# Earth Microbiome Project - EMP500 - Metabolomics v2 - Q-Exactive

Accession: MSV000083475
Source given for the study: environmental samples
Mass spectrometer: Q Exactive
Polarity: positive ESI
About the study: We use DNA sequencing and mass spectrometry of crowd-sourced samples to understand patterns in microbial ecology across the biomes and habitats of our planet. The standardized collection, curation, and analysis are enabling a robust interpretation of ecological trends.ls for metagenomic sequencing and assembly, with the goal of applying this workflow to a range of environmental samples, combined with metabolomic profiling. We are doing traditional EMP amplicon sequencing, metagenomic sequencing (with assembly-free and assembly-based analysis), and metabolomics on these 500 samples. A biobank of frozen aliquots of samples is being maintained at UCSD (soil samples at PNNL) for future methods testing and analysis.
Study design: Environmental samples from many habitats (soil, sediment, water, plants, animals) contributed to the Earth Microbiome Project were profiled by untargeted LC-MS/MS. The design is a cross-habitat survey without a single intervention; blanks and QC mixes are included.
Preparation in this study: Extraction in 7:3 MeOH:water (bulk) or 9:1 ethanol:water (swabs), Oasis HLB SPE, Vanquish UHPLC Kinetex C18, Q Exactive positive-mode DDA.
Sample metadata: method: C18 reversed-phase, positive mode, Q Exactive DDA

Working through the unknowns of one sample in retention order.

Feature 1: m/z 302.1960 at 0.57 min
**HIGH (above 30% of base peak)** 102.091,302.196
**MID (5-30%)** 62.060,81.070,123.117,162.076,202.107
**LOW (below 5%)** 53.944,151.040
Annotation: Tentatively CC1(C)CC(OC(=O)CCC(=O)O)CC(C)(C)N1CCO (C15H27NO5, [M+H]+).
Ranked candidates for C15H27NO5 [M+H]+: CC1(C)CC(OC(=O)CCC(=O)O)CC(C)(C)N1CCO 0.63; CC1(C)CC(O)CC(C)(C)N1CCOC(=O)CCC(=O)O 0.05; CCON1C(C)(C)CC(OC(=O)CCC(=O)O)CC1(C)C 0.04; CC(O)N1C(C)(C)CC(OC(=O)CCC(=O)O)CC1(C)C 0.03; other 0.25
Fragment ions: m/z 62.060 C2H8NO+; m/z 81.070 C6H9+; m/z 102.091 C5H12NO+; m/z 123.117 C9H15+; m/z 162.076 C6H12NO4+; m/z 202.107 C9H16NO4+; m/z 302.196 C15H28NO5+ (precursor)

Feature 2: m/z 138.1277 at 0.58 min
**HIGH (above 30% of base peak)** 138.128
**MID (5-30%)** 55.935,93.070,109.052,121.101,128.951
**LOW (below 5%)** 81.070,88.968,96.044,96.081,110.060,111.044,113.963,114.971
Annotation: Ion formula C9H16N+; adduct and structure open.

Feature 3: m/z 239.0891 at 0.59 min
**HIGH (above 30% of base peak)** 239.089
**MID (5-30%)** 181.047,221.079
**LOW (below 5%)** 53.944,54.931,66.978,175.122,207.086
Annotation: Best ion formula, uncertain: C10H16NaO5+.
Fragment ions: m/z 181.047 C7H10NaO4+; m/z 221.079 C10H14NaO4+; m/z 239.089 C10H16NaO5+ (precursor)

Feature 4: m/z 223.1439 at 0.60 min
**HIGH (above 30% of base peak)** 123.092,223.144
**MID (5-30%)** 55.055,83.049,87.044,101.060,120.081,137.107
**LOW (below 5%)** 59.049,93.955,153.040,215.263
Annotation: Best ion formula, uncertain: C12H19N2O2+.
Fragment ions: m/z 55.055 C4H7+; m/z 59.049 C3H7O+; m/z 83.049 C5H7O+; m/z 87.044 C4H7O2+; m/z 101.060 C5H9O2+; m/z 120.081 C8H10N+; m/z 123.092 C7H11N2+; m/z 137.107 C8H13N2+; m/z 223.144 C12H19N2O2+ (precursor)

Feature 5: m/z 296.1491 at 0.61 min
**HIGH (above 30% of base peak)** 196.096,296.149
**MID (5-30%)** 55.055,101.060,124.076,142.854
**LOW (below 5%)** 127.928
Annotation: Best ion formula, uncertain: C15H22NO5+.
Fragment ions: m/z 55.055 C4H7+; m/z 101.060 C5H9O2+; m/z 124.076 C7H10NO+; m/z 196.096 C10H14NO3+; m/z 296.149 C15H22NO5+ (precursor)

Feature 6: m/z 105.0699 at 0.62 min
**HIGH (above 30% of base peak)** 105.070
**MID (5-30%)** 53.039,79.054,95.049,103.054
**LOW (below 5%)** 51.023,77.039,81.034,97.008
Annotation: Ion formula C8H9+; adduct and structure open.

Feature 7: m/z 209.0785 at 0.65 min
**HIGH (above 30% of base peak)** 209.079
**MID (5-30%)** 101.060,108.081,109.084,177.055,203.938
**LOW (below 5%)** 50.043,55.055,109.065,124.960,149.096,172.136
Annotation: Best ion formula, uncertain: C9H14NaO4+. Another ion of the same compound would help confirm this.

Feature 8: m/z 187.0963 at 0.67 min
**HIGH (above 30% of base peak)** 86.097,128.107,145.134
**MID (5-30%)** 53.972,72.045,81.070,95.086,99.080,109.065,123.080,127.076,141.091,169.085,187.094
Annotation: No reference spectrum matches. Formula: undetermined. Precursor loses CH2O2 to 141.091, C2H4O2 to 127.076, CH2O2 + H2O to 123.080. Fragments with one fitting formula: 141.091 C8H13O2+, 127.076 C7H11O2+, 123.080 C8H11O+, 109.065 C7H9O+, 99.080 C6H11O+, 95.086 C7H11+, 81.070 C6H9+.

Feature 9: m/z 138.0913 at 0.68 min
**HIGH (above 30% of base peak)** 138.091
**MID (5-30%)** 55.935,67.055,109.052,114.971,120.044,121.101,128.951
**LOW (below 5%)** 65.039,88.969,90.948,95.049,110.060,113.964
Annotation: Best ion formula, uncertain: C8H12NO+.

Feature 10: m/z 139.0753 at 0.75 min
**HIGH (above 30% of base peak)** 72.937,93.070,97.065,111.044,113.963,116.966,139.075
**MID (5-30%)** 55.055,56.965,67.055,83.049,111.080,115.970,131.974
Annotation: Ion formula C8H11O2+; adduct and structure open.

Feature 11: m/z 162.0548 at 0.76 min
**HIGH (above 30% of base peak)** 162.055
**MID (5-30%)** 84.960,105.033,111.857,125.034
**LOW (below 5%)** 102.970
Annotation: Ion formula C9H8NO2+; adduct and structure open.

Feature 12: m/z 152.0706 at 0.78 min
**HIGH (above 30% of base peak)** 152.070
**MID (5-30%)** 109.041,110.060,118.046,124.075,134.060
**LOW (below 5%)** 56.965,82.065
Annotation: Ion C8H10NO2+, likely [M+H]+ of C8H9NO2; structure open.

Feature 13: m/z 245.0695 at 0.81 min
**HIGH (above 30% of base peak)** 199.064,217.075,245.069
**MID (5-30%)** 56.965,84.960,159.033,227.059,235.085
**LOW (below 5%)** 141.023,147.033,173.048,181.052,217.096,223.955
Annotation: Likely metal adduct ion.

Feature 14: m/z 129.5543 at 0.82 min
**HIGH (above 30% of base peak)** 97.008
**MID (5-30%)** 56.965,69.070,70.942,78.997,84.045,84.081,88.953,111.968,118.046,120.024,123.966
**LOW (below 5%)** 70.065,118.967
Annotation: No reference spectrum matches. Formula: undetermined.

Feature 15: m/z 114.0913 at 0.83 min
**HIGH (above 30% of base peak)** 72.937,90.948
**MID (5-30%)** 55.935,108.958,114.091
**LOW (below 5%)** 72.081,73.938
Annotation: Best ion formula, uncertain: C6H12NO+. Some main peaks are unassigned, so the spectrum may be mixed.
